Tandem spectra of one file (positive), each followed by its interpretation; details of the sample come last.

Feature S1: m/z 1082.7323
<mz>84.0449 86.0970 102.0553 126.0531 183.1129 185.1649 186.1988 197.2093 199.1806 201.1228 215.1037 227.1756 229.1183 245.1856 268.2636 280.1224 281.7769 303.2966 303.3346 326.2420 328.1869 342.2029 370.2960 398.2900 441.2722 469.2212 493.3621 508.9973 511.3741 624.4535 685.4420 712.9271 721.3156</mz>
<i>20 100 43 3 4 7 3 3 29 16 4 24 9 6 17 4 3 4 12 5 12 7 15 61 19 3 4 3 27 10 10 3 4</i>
<ion>"C4H6NO+" "C5H12N+" "C4H8NO2+" "" "C9H15N2O2+" "C10H21N2O+" "" "" "C11H23N2O+" "" "" "C12H23N2O2+" "C10H17N2O4+" "C12H25N2O3+" "C17H34NO+" "" "" "" "" "" "C15H26N3O5+" "C16H28N3O5+" "" "C22H40NO5+" "C21H37N4O6+" "" "" "" "C28H51N2O6+" "C29H62N5O9+" "" "" ""</ion>
Tentative composition C55H100N7O14+. Another ion of the same compound would help confirm this. RT = 6.2 min

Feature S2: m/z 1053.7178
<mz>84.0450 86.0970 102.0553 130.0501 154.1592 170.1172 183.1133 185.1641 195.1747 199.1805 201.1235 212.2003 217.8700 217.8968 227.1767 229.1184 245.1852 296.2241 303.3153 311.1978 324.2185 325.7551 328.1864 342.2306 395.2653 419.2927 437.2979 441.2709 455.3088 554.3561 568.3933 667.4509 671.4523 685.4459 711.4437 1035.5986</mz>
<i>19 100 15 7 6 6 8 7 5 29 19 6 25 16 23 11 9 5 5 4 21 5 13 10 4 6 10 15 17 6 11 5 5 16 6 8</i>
<ion>"C4H6NO+" "C5H12N+" "C4H8NO2+" "C5H8NO3+" "C10H20N+" "C9H16NO2+" "C9H15N2O2+" "" "C13H23O+" "C11H23N2O+" "C9H17N2O3+" "" "" "" "C12H23N2O2+" "C10H17N2O4+" "" "" "" "" "" "" "" "" "" "" "" "" "" "" "" "" "" "" "" ""</ion>
Tentatively CCCCCCCCCCCCC1CC(=O)NC(CCC(=O)O)C(=O)NC(CC(C)C)C(=O)NC(CC(C)C)C(=O)NC(C(C)C)C(=O)NC(CC(=O)O)C(=O)NC(CC(C)C)C(=O)NC(CC(C)C)C(=O)O1 or a related isomer (C53H93N7O13, [M+NH4]+). Class: Peptidomimetics. RT = 6.1 min

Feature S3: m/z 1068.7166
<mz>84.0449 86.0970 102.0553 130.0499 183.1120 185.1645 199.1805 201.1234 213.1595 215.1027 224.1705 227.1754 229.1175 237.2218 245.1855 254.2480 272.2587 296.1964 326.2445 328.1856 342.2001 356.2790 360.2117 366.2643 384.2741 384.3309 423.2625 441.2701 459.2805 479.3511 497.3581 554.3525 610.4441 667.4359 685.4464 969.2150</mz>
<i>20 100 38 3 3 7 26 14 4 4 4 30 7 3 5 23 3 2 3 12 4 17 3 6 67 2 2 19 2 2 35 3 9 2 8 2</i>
By mass alone: 102.0553 C4H8NO2+, 86.0970 C5H12N+, 84.0449 C4H6NO+. No formula scored well. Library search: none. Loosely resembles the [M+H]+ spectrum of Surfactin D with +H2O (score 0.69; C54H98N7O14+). RT = 6.1 min

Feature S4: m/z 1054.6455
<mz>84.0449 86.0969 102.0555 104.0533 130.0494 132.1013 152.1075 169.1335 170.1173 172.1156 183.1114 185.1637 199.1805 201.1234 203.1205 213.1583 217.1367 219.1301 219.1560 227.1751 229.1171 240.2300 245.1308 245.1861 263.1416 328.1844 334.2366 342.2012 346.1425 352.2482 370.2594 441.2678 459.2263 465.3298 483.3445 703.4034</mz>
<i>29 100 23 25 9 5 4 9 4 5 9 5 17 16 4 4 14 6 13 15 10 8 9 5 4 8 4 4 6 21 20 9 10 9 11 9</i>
By mass alone: 169.1335 C9H17N2O+, 102.0555 C4H8NO2+, 86.0969 C5H12N+, 84.0449 C4H6NO+. No formula scored well. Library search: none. RT = 6.2 min

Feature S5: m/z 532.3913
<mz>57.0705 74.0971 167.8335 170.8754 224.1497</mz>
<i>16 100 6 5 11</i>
<ion>"C4H9+" "" "" "" ""</ion>
Composition C32H55NO3P+; not identified further. Class: Benzene and substituted derivatives. A better scan would help confirm this. RT = 6.5 min

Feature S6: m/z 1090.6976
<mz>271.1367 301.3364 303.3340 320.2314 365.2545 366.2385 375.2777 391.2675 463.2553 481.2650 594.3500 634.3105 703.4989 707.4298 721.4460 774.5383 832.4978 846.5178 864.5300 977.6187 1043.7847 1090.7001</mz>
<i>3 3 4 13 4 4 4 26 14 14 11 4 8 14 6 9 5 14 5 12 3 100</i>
<ion>"C6H19N6O6+" "" "" "C16H31N3NaO2+" "" "" "C24H36N2Na+" "" "" "" "" "C30H44N5O10+" "" "" "" "" "C44H70N3O12+" "" "" "" "" "C54H97N7NaO14+ precursor"</ion>
Tentative composition C54H97N7NaO14+. Another ion of the same compound would help confirm this. RT = 6.1 min

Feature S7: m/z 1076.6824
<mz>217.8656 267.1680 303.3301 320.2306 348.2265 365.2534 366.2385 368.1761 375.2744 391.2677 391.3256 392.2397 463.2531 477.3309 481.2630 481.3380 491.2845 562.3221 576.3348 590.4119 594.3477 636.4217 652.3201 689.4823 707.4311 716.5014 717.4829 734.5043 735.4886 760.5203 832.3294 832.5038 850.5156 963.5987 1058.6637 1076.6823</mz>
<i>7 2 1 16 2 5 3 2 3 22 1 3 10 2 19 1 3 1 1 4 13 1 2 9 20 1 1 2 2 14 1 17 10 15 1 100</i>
<ion>"" "C12H24N2NaO3+" "" "" "C17H31N3NaO3+" "" "" "" "" "" "" "" "" "" "" "" "" "" "" "" "" "" "C30H46N5O11+" "" "" "C32H70N5O12+" "" "" "" "" "" "" "" "C47H84N6NaO13+" "" "C53H95N7NaO14+ precursor"</ion>
Tentatively CCC(C)CCCCCCCCC(O)CC(=O)NC(CCC(=O)O)C(=O)NC(CC(C)C)C(=O)NC(CC(C)C)C(=O)NC(C(=O)NC(CC(=O)O)C(=O)NC(CC(C)C)C(=O)NC(CC(C)C)C(=O)O)C(C)C or a related isomer (C53H95N7O14, [M+Na]+). Class: Carboxylic acids and derivatives. RT = 6.1 min.
Candidates for C53H95N7O14 [M+Na]+, with the chance of each: CC(C)CCCCCCCCCC(O)CC(=O)NC(CCC(=O)O)C(=O)NC(CC(C)C)C(=O)NC(CC(C)C)C(=O)NC(C(=O)NC(CC(=O)O)C(=O)NC(CC(C)C)C(=O)NC(CC(C)C)C(=O)O)C(C)C (0.14); CCC(C)CCCCCCCCC(O)CC(=O)NC(CCC(=O)O)C(=O)NC(CC(C)C)C(=O)NC(CC(C)C)C(=O)NC(C(=O)NC(CC(=O)O)C(=O)NC(CC(C)C)C(=O)NC(CC(C)C)C(=O)O)C(C)C (0.13); Gageostatin B, CCC(C)CC(C)CCCCCC(O)CC(=O)NC(CCC(=O)O)C(=O)NC(CC(C)C)C(=O)NC(CC(C)C)C(=O)NC(C(=O)NC(CC(=O)O)C(=O)NC(CC(C)C)C(=O)NC(CC(C)C)C(=O)O)C(C)C (0.03); not listed (0.70)

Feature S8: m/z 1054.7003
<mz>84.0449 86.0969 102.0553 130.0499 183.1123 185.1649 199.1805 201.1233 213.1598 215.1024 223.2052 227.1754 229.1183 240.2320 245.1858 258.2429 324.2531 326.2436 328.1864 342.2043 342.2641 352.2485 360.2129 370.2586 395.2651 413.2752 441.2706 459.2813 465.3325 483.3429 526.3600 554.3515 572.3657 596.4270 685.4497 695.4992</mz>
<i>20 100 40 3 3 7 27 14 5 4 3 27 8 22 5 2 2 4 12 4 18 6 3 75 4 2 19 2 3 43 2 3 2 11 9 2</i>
<ion>"C4H6NO+" "C5H12N+" "C4H8NO2+" "" "" "C10H21N2O+" "C11H23N2O+" "C9H17N2O3+" "C11H21N2O2+" "" "" "C12H23N2O2+" "C10H17N2O4+" "C15H30NO+" "C12H25N2O3+" "" "" "" "" "" "C19H36NO4+" "C20H34NO4+" "" "C20H36NO5+" "" "" "" "" "" "C26H47N2O6+" "" "" "" "C32H58N3O7+" "" ""</ion>
Tentatively CCC(C)CCCCCCCCC(O)CC(=O)NC(CCC(=O)O)C(=O)NC(CC(C)C)C(=O)NC(CC(C)C)C(=O)NC(C(=O)NC(CC(=O)O)C(=O)NC(CC(C)C)C(=O)NC(CC(C)C)C(=O)O)C(C)C or a related isomer (C53H95N7O14, [M+H]+). Class: Carboxylic acids and derivatives. RT = 6.1 min.
Candidates for C53H95N7O14 [M+H]+, with the chance of each: CCC(C)CCCCCCCCC(O)CC(=O)NC(CCC(=O)O)C(=O)NC(CC(C)C)C(=O)NC(CC(C)C)C(=O)NC(C(=O)NC(CC(=O)O)C(=O)NC(CC(C)C)C(=O)NC(CC(C)C)C(=O)O)C(C)C (0.19); CC(C)CCCCCCCCCC(O)CC(=O)NC(CCC(=O)O)C(=O)NC(CC(C)C)C(=O)NC(CC(C)C)C(=O)NC(C(=O)NC(CC(=O)O)C(=O)NC(CC(C)C)C(=O)NC(CC(C)C)C(=O)O)C(C)C (0.12); Gageostatin B, CCC(C)CC(C)CCCCCC(O)CC(=O)NC(CCC(=O)O)C(=O)NC(CC(C)C)C(=O)NC(CC(C)C)C(=O)NC(C(=O)NC(CC(=O)O)C(=O)NC(CC(C)C)C(=O)NC(CC(C)C)C(=O)O)C(C)C (0.05); not listed (0.64)

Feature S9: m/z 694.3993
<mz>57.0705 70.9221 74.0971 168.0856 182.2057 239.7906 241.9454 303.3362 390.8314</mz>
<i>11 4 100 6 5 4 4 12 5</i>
By mass alone: 74.0971 C4H12N+, 57.0705 C4H9+. No formula scored well. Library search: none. RT = 6.5 min

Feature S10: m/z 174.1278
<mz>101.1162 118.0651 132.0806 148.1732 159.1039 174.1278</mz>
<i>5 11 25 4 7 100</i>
<ion>"" "C8H8N+" "C9H10N+" "" "C11H13N+•" "C12H16N+ precursor"</ion>
Tentatively 2,2,4-Trimethyl-1,2-dihydroquinoline, CC1=CC(C)(C)Nc2ccccc21 (C12H15N, [M+H]+). RT = 6.9 min.
Candidates for C12H15N [M+H]+, with the chance of each: 2,2,4-Trimethyl-1,2-dihydroquinoline, CC1=CC(C)(C)Nc2ccccc21 (0.58); not listed (0.42)

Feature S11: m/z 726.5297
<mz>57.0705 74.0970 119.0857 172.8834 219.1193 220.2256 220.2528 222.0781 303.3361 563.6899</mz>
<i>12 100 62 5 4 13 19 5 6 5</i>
By mass alone: 119.0857 C9H11+, 74.0970 C4H12N+, 57.0705 C4H9+. No formula scored well. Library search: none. RT = 6.8 min

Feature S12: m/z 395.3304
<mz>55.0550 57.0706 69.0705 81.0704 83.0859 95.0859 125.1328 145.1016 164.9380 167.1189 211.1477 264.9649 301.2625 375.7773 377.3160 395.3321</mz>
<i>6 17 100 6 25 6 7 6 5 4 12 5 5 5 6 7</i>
<ion>"C4H7+" "C4H9+" "C5H9+" "C6H9+" "C6H11+" "C7H11+" "C9H17+" "C11H13+" "" "" "C16H19+" "" "" "" "" "C28H43O+ precursor"</ion>
Ion C28H43O+, likely [M+H]+ of C28H42O; structure open. Class: Steroids and steroid derivatives. RT = 6.1 min.
Candidates, with the chance of each: CC(C)C(C)C=CC(C)C1CC=C2C3=C(CCC21C)C1(C)CCC(O)CC1=CC3 as [M+H]+ (0.28); Cerevisterol, CC(C)C(C)C=CC(C)C1CCC2C3=CC(O)C4(O)CC(O)CCC4(C)C3CCC21C as [M+H-2H2O]+ (0.14); not listed (0.58)

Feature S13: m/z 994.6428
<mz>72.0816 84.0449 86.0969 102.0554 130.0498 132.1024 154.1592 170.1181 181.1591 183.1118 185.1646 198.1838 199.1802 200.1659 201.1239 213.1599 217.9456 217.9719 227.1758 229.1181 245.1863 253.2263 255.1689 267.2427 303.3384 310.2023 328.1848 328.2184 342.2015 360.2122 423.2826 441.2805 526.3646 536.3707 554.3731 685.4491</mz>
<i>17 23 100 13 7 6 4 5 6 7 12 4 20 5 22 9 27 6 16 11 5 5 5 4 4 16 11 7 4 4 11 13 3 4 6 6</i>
<ion>"C4H10N+" "C4H6NO+" "C5H12N+" "C4H8NO2+" "C5H8NO3+" "C6H14NO2+" "C10H20N+" "C9H16NO2+" "C12H21O+" "" "C10H21N2O+" "" "C11H23N2O+" "C11H22NO2+" "C9H17N2O3+" "C11H21N2O2+" "" "" "C12H23N2O2+" "C10H17N2O4+" "C12H25N2O3+" "" "" "" "" "" "" "" "" "" "C18H39N4O7+" "" "" "" "" ""</ion>
Ion C50H88N7O13+, likely [M+H]+ of C50H87N7O13; structure open. Class: Peptidomimetics. RT = 6.1 min.
Candidates for C50H87N7O13 [M+H]+, with the chance of each: CCCCCCCCCC1CC(=O)NC(CCC(=O)O)C(=O)NC(CC(C)C)C(=O)NC(CC(C)C)C(=O)NC(C(C)C)C(=O)NC(CC(=O)O)C(=O)NC(CC(C)C)C(=O)NC(CC(C)C)C(=O)O1 (0.23); Lipopeptide NO, CC(C)CCCCCCC1CC(=O)NC(CCC(=O)O)C(=O)NC(CC(C)C)C(=O)NC(CC(C)C)C(=O)NC(C(C)C)C(=O)NC(CC(=O)O)C(=O)NC(CC(C)C)C(=O)NC(CC(C)C)C(=O)O1 (0.20); not listed (0.57)

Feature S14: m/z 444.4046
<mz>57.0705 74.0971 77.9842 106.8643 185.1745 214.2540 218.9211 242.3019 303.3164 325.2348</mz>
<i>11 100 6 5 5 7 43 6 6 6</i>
<ion>"C4H9+" "C4H12N+" "" "" "" "C14H32N+" "" "" "" ""</ion>
Composition C26H54NO4+; not identified further. A better scan would help confirm this. RT = 6.6 min.
Candidates for C26H53NO4 [M+H]+, with the chance of each: (1-hydroxy-3-octadecoxypropan-2-yl) N-butylcarbamate, CCCCCCCCCCCCCCCCCCOCC(CO)OC(=O)NCCCC (0.18); not listed (0.82)

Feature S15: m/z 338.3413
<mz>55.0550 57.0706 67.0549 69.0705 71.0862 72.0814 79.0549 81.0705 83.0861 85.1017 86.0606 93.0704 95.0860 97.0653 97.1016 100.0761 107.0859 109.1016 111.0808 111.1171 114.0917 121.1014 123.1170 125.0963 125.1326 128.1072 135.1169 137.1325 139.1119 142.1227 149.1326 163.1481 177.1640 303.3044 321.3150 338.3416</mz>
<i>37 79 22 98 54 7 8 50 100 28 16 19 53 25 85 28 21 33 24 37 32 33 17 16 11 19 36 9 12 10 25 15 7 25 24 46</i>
<ion>"C4H7+" "C4H9+" "C5H7+" "C5H9+" "C5H11+" "C4H10N+" "C6H7+" "C6H9+" "C6H11+" "C6H13+" "C4H8NO+" "C7H9+" "C7H11+" "C6H9O+" "C7H13+" "C5H10NO+" "C8H11+" "C8H13+" "C7H11O+" "C8H15+" "C6H12NO+" "C9H13+" "C9H15+" "C8H13O+" "C9H17+" "C7H14NO+" "C10H15+" "C10H17+" "C9H15O+" "C8H16NO+" "C11H17+" "C12H19+" "C13H21+" "C22H39+" "C22H41O+" "C22H44NO+ precursor"</ion>
Ion C22H44NO+, likely [M+H]+ of C22H43NO; structure open. Class: Fatty Acyls. RT = 6.5 min

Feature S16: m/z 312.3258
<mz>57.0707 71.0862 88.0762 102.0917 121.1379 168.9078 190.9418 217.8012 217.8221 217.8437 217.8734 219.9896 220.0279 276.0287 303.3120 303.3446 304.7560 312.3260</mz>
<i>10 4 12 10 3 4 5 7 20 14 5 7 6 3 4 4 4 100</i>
Tentative composition C20H42NO+. RT = 6.5 min

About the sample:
Organisms in the study include: Botrytis cinerea, Bacillus subtilis
Acquired on: Q Exactive HF
Study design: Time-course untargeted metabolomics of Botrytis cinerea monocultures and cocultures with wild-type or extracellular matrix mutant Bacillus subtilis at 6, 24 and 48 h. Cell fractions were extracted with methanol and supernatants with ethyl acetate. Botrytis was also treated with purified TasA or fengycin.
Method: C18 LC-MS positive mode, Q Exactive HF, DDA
Dataset: Botrytis-Bacillus - Interaction
Tags: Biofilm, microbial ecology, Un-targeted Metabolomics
